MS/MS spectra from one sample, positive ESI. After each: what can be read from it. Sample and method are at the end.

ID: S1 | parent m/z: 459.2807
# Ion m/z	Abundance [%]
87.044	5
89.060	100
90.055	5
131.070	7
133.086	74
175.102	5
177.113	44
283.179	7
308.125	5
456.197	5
Likely decaethylene glycol, OCCOCCOCCOCCOCCOCCOCCOCCOCCOCCO (C20H42O11, [M+H]+). A better scan would help confirm this. (p = 0.75). RT = 0.7 min.
Structure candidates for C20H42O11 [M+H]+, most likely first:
75% decaethylene glycol, OCCOCCOCCOCCOCCOCCOCCOCCOCCOCCO
25% something else
Peak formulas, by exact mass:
87.044 = C4H7O2+
89.060 = C4H9O2+
131.070 = C6H11O3+
133.086 = C6H13O3+
177.113 = C8H17O4+

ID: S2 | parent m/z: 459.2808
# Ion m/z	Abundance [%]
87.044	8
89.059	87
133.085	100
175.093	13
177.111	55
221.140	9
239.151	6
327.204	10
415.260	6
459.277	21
Likely decaethylene glycol, OCCOCCOCCOCCOCCOCCOCCOCCOCCOCCO (C20H42O11, [M+H]+). A better scan would help confirm this. (p = 0.77). RT = 0.7 min.
Structure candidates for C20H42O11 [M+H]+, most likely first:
77% decaethylene glycol, OCCOCCOCCOCCOCCOCCOCCOCCOCCOCCO
23% something else
Peak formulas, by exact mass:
87.044 = C4H7O2+
89.059 = C4H9O2+
133.085 = C6H13O3+
177.111 = C8H17O4+
459.277 = C20H43O11+ (precursor)

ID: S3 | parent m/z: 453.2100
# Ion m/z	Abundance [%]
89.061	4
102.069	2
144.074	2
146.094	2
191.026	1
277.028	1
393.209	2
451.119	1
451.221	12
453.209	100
Best ion formula, uncertain: C18H38KO10+. Another ion of the same compound would help confirm this. RT = 0.8 min

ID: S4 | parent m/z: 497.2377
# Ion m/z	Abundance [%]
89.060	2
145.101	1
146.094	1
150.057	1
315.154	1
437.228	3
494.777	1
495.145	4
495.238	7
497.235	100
Fragments with one fitting formula: 145.101 C11H13+, 89.060 C4H9O2+. RT = 0.8 min

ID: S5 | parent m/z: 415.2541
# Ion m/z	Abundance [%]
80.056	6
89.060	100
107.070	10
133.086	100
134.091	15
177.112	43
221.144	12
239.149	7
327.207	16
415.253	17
Likely Nonaethylene glycol, OCCOCCOCCOCCOCCOCCOCCOCCOCCO (C18H38O10, [M+H]+). Likely class: Organooxygen compounds. (p = 0.82). RT = 0.8 min.
Structure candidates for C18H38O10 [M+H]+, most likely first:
82% Nonaethylene glycol, OCCOCCOCCOCCOCCOCCOCCOCCOCCO
18% something else
Peak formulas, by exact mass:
89.060 = C4H9O2+
107.070 = C4H11O3+
133.086 = C6H13O3+
177.112 = C8H17O4+
239.149 = C10H23O6+ loss of C8H16O4
415.253 = C18H39O10+ (precursor)

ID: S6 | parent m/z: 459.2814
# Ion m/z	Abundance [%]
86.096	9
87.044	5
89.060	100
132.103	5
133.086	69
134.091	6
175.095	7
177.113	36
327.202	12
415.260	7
Likely decaethylene glycol, OCCOCCOCCOCCOCCOCCOCCOCCOCCOCCO (C20H42O11, [M+H]+). Likely class: Organooxygen compounds. (p = 0.86). RT = 0.8 min.
Structure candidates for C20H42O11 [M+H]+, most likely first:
86% decaethylene glycol, OCCOCCOCCOCCOCCOCCOCCOCCOCCOCCO
14% something else
Peak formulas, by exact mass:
87.044 = C4H7O2+
89.060 = C4H9O2+
133.086 = C6H13O3+
177.113 = C8H17O4+
327.202 = C14H31O8+ loss of C6H12O3

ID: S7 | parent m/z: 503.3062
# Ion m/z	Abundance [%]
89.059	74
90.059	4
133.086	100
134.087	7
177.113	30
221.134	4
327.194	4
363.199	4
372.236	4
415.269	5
Likely undecaethylene glycol, OCCOCCOCCOCCOCCOCCOCCOCCOCCOCCOCCO (C22H46O12, [M+H]+). A better scan would help confirm this. (p = 0.78). RT = 0.8 min.
Structure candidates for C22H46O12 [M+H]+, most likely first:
78% undecaethylene glycol, OCCOCCOCCOCCOCCOCCOCCOCCOCCOCCOCCO
22% something else
Peak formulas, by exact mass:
89.059 = C4H9O2+
133.086 = C6H13O3+
177.113 = C8H17O4+

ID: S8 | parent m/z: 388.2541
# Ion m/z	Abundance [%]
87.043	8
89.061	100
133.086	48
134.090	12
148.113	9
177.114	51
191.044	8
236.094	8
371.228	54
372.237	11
Best ion formula, uncertain: C16H38NO9+. (p = 0.74). RT = 0.8 min.
Peak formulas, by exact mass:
87.043 = C4H7O2+
89.061 = C4H9O2+
133.086 = C6H13O3+
177.114 = C11H15NO+•
371.228 = C16H35O9+ loss of NH3

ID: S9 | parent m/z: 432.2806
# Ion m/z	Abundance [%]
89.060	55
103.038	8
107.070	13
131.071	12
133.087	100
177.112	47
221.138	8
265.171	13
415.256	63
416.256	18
Best ion formula, uncertain: C18H42NO10+. A better scan would help confirm this. RT = 0.8 min

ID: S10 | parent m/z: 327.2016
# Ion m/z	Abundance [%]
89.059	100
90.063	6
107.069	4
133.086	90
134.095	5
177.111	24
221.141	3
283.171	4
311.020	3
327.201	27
Tentatively heptaethylene glycol, OCCOCCOCCOCCOCCOCCOCCO (C14H30O8, [M+H]+). A better scan would help confirm this. (p = 0.68). RT = 0.8 min.
Structure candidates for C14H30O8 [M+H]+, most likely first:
68% heptaethylene glycol, OCCOCCOCCOCCOCCOCCOCCO
32% something else
Peak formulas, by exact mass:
89.059 = C4H9O2+
133.086 = C6H13O3+ loss of C8H18O5
177.111 = C8H17O4+ loss of C6H14O4
327.201 = C14H31O8+ (precursor)

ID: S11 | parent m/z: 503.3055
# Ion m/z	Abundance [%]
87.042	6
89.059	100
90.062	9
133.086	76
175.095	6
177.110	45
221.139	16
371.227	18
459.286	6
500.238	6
Likely undecaethylene glycol, OCCOCCOCCOCCOCCOCCOCCOCCOCCOCCOCCO (C22H46O12, [M+H]+). Likely class: Organooxygen compounds. A better scan would help confirm this. (p = 0.79). RT = 0.8 min.
Structure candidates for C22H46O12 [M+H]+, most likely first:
79% undecaethylene glycol, OCCOCCOCCOCCOCCOCCOCCOCCOCCOCCOCCO
21% something else
Peak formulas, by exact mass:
89.059 = C4H9O2+
133.086 = C6H13O3+
371.227 = C16H35O9+ loss of C6H12O3

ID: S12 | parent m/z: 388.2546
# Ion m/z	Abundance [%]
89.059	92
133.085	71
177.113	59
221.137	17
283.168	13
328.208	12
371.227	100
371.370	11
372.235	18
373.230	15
Likely Octaethylene glycol, OCCOCCOCCOCCOCCOCCOCCOCCO (C16H34O9, [M+NH4]+). Likely class: Organooxygen compounds. (p = 0.84). RT = 0.8 min.
Structure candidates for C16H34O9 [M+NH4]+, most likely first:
84% Octaethylene glycol, OCCOCCOCCOCCOCCOCCOCCOCCO
16% something else
Peak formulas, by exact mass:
89.059 = C4H9O2+
177.113 = C8H17O4+
371.227 = C16H35O9+ loss of NH3

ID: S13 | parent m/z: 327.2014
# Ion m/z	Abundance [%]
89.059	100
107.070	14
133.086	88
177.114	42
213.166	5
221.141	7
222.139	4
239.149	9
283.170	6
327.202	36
Tentatively heptaethylene glycol, OCCOCCOCCOCCOCCOCCOCCO (C14H30O8, [M+H]+). Likely class: Organooxygen compounds. A better scan would help confirm this. (p = 0.68). RT = 0.8 min.
Structure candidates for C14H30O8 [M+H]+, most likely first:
68% heptaethylene glycol, OCCOCCOCCOCCOCCOCCOCCO
32% something else
Peak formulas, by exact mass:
89.059 = C4H9O2+
107.070 = C4H11O3+
133.086 = C6H13O3+ loss of C8H18O5
239.149 = C10H23O6+ loss of C4H8O2
327.202 = C14H31O8+ (precursor)

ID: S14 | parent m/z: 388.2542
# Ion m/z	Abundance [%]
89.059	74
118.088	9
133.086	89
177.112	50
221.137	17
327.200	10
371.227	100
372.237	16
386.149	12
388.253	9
Likely Octaethylene glycol, OCCOCCOCCOCCOCCOCCOCCOCCO (C16H34O9, [M+NH4]+). A better scan would help confirm this. (p = 0.78). RT = 0.8 min.
Structure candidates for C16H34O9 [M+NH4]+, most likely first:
78% Octaethylene glycol, OCCOCCOCCOCCOCCOCCOCCOCCO
22% something else
Peak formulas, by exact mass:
89.059 = C4H9O2+
133.086 = C6H13O3+
177.112 = C8H17O4+
327.200 = C14H31O8+ loss of C2H7NO
371.227 = C16H35O9+ loss of NH3
388.253 = C16H38NO9+ (precursor)

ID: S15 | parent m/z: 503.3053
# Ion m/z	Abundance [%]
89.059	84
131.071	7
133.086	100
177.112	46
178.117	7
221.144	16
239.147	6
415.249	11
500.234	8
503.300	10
Likely undecaethylene glycol, OCCOCCOCCOCCOCCOCCOCCOCCOCCOCCOCCO (C22H46O12, [M+H]+). Likely class: Organooxygen compounds. A better scan would help confirm this. (p = 0.79). RT = 0.8 min.
Structure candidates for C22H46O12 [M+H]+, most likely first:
79% undecaethylene glycol, OCCOCCOCCOCCOCCOCCOCCOCCOCCOCCOCCO
21% something else
Peak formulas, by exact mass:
89.059 = C4H9O2+
131.071 = C6H11O3+
133.086 = C6H13O3+
177.112 = C8H17O4+

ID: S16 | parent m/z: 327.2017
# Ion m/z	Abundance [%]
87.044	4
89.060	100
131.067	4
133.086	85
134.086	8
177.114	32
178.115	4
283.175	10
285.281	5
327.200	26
Tentatively heptaethylene glycol, OCCOCCOCCOCCOCCOCCOCCO (C14H30O8, [M+H]+). A better scan would help confirm this. (p = 0.52). RT = 0.8 min.
Structure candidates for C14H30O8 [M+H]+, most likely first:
52% heptaethylene glycol, OCCOCCOCCOCCOCCOCCOCCO
48% something else
Peak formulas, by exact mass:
89.060 = C4H9O2+
133.086 = C6H13O3+ loss of C8H18O5
283.175 = C12H27O7+ loss of C2H4O
327.200 = C14H31O8+ (precursor)

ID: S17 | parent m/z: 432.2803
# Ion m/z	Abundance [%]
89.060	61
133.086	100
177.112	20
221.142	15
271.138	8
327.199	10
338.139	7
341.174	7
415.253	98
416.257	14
Likely Nonaethylene glycol, OCCOCCOCCOCCOCCOCCOCCOCCOCCO (C18H38O10, [M+NH4]+). Likely class: Organooxygen compounds. (p = 0.83). RT = 0.8 min.
Structure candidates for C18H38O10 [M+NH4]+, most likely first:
83% Nonaethylene glycol, OCCOCCOCCOCCOCCOCCOCCOCCOCCO
17% something else
Peak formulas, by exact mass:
89.060 = C4H9O2+
133.086 = C6H13O3+
177.112 = C8H17O4+
221.142 = C13H19NO2+•
271.138 = C10H23O8+ loss of C8H19NO2
415.253 = C18H39O10+ loss of NH3

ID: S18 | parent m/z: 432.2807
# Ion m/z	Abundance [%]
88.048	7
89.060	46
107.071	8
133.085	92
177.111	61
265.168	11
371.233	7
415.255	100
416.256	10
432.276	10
Best ion formula, uncertain: C18H42NO10+. A better scan would help confirm this. (p = 0.81). RT = 0.9 min.
Peak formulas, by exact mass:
89.060 = C4H9O2+
133.085 = C6H13O3+
415.255 = C18H39O10+ loss of NH3
432.276 = C18H42NO10+ (precursor)

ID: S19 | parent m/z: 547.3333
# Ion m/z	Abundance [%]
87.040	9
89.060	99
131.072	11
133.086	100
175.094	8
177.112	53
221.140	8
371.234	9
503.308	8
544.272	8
Likely dodecaethylene glycol, OCCOCCOCCOCCOCCOCCOCCOCCOCCOCCOCCOCCO (C24H50O13, [M+H]+). Likely class: Organooxygen compounds. A better scan would help confirm this. (p = 0.77). RT = 0.9 min.
Structure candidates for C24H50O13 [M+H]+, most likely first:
77% dodecaethylene glycol, OCCOCCOCCOCCOCCOCCOCCOCCOCCOCCOCCOCCO
4% OCCOCCOCCOCCOCCOCCCCOCCOCCOCCOCCOCCOO
19% something else
Peak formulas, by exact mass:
89.060 = C4H9O2+
133.086 = C6H13O3+
177.112 = C8H17O4+
503.308 = C22H47O12+ loss of C2H4O

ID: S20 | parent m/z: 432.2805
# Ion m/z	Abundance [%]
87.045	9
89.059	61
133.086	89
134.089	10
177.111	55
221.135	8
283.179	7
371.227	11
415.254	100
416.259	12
Likely Nonaethylene glycol, OCCOCCOCCOCCOCCOCCOCCOCCOCCO (C18H38O10, [M+NH4]+). Likely class: Organooxygen compounds. (p = 0.84). RT = 0.9 min.
Structure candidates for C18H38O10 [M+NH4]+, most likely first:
84% Nonaethylene glycol, OCCOCCOCCOCCOCCOCCOCCOCCOCCO
16% something else
Peak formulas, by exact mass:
87.045 = C4H7O2+
89.059 = C4H9O2+
133.086 = C6H13O3+
371.227 = C16H35O9+ loss of C2H7NO
415.254 = C18H39O10+ loss of NH3

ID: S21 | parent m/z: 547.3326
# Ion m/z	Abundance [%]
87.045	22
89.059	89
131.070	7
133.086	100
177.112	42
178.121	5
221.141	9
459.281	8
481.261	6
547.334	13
Likely dodecaethylene glycol, OCCOCCOCCOCCOCCOCCOCCOCCOCCOCCOCCOCCO (C24H50O13, [M+H]+). A better scan would help confirm this. (p = 0.77). RT = 0.9 min.
Structure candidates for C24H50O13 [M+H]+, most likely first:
77% dodecaethylene glycol, OCCOCCOCCOCCOCCOCCOCCOCCOCCOCCOCCOCCO
4% OCCOCCOCCOCCOCCOCCCCOCCOCCOCCOCCOCCOO
19% something else
Peak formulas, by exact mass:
89.059 = C4H9O2+
131.070 = C6H11O3+
133.086 = C6H13O3+
177.112 = C8H17O4+
459.281 = C20H43O11+ loss of C4H8O2
547.334 = C24H51O13+ (precursor)

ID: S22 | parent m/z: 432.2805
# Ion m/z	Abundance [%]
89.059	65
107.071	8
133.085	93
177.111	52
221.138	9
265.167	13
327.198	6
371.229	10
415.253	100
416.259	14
Likely Nonaethylene glycol, OCCOCCOCCOCCOCCOCCOCCOCCOCCO (C18H38O10, [M+NH4]+). Likely class: Organooxygen compounds. (p = 0.83). RT = 0.9 min.
Structure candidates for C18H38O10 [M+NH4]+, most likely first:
83% Nonaethylene glycol, OCCOCCOCCOCCOCCOCCOCCOCCOCCO
17% something else
Peak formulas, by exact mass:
89.059 = C4H9O2+
107.071 = C4H11O3+
133.085 = C6H13O3+
177.111 = C8H17O4+
221.138 = C10H21O5+
371.229 = C16H35O9+ loss of C2H7NO
415.253 = C18H39O10+ loss of NH3

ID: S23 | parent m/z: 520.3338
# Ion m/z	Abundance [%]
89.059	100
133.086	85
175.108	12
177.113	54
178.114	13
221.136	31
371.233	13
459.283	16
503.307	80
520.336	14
Likely undecaethylene glycol, OCCOCCOCCOCCOCCOCCOCCOCCOCCOCCOCCO (C22H46O12, [M+NH4]+). A better scan would help confirm this. (p = 0.79). RT = 0.9 min.
Structure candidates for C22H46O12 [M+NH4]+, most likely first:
79% undecaethylene glycol, OCCOCCOCCOCCOCCOCCOCCOCCOCCOCCOCCO
21% something else
Peak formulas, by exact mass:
89.059 = C4H9O2+
133.086 = C6H13O3+
177.113 = C8H17O4+
503.307 = C22H47O12+ loss of NH3
520.336 = C22H50NO12+ (precursor)

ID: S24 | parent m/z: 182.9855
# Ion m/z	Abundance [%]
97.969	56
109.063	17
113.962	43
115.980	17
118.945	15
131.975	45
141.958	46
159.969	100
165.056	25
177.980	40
Likely inorganic or metal-containing ion. (p = 0.80). RT = 0.9 min

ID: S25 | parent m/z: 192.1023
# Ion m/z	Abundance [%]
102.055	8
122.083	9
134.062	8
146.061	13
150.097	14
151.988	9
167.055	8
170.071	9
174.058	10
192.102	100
Best ion formula, uncertain: C11H14NO2+. A better scan would help confirm this. RT = 1.0 min

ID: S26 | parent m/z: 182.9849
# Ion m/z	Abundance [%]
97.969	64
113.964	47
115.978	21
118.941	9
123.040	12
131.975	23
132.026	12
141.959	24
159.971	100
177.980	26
Likely inorganic or metal-containing ion. (p = 0.80). RT = 1.0 min

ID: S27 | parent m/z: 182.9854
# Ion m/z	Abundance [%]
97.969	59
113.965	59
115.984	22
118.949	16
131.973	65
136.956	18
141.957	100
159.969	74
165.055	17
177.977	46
Likely inorganic or metal-containing ion. (p = 0.80). RT = 1.0 min

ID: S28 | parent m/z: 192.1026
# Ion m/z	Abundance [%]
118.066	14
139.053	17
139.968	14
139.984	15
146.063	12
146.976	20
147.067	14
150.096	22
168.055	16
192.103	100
Best ion formula, uncertain: C11H14NO2+. A better scan would help confirm this. RT = 1.0 min

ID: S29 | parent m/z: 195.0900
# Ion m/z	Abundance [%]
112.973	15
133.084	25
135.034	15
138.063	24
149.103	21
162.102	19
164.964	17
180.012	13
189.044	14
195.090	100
Unknown. RT = 1.0 min

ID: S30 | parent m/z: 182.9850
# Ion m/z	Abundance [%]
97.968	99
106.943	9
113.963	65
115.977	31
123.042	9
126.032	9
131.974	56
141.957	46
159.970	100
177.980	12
Likely inorganic or metal-containing ion. (p = 0.80). RT = 1.0 min

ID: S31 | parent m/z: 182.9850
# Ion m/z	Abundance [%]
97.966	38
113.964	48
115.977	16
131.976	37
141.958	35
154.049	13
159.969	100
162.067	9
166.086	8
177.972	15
Likely inorganic or metal-containing ion. (p = 0.80). RT = 1.0 min

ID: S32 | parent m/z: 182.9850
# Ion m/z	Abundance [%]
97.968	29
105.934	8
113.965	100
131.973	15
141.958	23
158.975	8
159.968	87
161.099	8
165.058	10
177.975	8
Likely inorganic or metal-containing ion. (p = 0.80). RT = 1.1 min

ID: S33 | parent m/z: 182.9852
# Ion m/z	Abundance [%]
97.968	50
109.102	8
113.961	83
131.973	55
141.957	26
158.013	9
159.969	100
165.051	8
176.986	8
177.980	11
Likely inorganic or metal-containing ion. (p = 0.80). RT = 1.1 min

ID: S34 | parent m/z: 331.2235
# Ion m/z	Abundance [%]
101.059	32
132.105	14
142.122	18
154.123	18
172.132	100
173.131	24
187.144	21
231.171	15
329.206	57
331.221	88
Fragments with one fitting formula: 154.123 C9H16NO+. RT = 1.2 min

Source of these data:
Organism or sample type: Homo sapiens
MS platform: maXis
Run details: method: maXis QTOF LC-MS
Study: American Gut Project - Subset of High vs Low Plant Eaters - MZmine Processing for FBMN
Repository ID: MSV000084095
